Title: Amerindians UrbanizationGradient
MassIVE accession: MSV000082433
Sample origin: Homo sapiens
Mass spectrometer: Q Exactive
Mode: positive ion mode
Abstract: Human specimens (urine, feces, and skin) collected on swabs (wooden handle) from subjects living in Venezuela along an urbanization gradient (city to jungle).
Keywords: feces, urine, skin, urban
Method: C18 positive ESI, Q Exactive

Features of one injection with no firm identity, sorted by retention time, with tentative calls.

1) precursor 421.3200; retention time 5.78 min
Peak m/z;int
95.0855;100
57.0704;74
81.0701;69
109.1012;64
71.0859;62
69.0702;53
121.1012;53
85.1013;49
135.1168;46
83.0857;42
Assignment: By mass alone: 135.1168 C10H15+, 109.1012 C8H13+, 95.0855 C7H11+, 85.1013 C6H13+, 83.0857 C6H11+, 81.0701 C6H9+, 71.0859 C5H11+, 69.0702 C5H9+, 57.0704 C4H9+.

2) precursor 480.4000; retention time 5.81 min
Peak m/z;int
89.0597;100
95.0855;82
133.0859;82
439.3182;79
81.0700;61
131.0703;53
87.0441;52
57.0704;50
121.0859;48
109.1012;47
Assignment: By mass alone: 109.1012 C8H13+, 95.0855 C7H11+, 89.0597 C4H9O2+, 87.0441 C4H7O2+, 81.0700 C6H9+, 57.0704 C4H9+.

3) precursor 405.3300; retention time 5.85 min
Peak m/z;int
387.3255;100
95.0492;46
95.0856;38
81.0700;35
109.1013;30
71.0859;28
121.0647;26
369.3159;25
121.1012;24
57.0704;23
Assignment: By mass alone: 109.1013 C8H13+, 95.0856 C7H11+, 81.0700 C6H9+, 71.0859 C5H11+, 57.0704 C4H9+.

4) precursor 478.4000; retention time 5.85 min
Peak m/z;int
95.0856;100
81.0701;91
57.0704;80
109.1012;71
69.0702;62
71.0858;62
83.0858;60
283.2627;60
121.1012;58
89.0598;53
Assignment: By mass alone: 109.1012 C8H13+, 95.0856 C7H11+, 89.0598 C4H9O2+, 83.0858 C6H11+, 81.0701 C6H9+, 71.0858 C5H11+, 69.0702 C5H9+, 57.0704 C4H9+.

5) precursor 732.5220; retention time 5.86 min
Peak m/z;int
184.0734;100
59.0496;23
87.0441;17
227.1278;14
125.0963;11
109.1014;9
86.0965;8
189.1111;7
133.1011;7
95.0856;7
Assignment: By mass alone: 133.1011 C10H13+, 109.1014 C8H13+, 95.0856 C7H11+, 87.0441 C4H7O2+, 86.0965 C5H12N+, 59.0496 C3H7O+.

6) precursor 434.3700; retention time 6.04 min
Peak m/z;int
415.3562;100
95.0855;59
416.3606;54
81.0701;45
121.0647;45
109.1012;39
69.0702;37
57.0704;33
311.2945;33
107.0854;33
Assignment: Precursor loses H2O to 416.3606. By mass alone: 109.1012 C8H13+, 107.0854 C8H11+, 95.0855 C7H11+, 81.0701 C6H9+, 69.0702 C5H9+, 57.0704 C4H9+.

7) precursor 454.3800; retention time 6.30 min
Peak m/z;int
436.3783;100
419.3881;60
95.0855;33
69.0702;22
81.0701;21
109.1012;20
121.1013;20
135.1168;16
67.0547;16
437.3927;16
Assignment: By mass alone: 135.1168 C10H15+, 109.1012 C8H13+, 95.0855 C7H11+, 81.0701 C6H9+, 69.0702 C5H9+, 67.0547 C5H7+.

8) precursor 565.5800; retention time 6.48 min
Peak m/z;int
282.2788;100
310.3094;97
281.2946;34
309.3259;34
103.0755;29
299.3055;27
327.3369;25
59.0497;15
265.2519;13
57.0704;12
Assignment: By mass alone: 59.0497 C3H7O+, 57.0704 C4H9+.

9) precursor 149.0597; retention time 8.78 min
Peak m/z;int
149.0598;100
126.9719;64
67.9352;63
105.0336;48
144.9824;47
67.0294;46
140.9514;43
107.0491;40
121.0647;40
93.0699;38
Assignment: Ion formula C9H9O2+; adduct and structure open.
